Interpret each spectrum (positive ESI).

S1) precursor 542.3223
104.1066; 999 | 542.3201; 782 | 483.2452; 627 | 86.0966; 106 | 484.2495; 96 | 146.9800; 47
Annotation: Ion C26H50NNaO7P+, likely [M+Na]+ of C26H50NO7P; structure open. Confidence 0.95.
Peak formulas, by exact mass: 86.0966 C5H12N+ | 104.1066 C5H14NO+ | 483.2452 C23H41NaO7P+ (loss of C3H9N) | 542.3201 C26H50NNaO7P+ (precursor)

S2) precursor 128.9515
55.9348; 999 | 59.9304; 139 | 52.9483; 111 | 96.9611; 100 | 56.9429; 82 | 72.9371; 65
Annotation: Likely inorganic or metal-containing ion. Confidence 0.80.

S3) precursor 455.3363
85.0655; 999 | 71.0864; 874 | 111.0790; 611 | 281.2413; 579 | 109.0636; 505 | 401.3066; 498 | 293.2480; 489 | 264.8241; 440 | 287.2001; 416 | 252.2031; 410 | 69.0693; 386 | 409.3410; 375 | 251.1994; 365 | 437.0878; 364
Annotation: Tentative composition C26H47O6+.

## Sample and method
Organism or sample type: Homo sapiens
Acquired on: 6545 Q-TOF LC/MS
Project: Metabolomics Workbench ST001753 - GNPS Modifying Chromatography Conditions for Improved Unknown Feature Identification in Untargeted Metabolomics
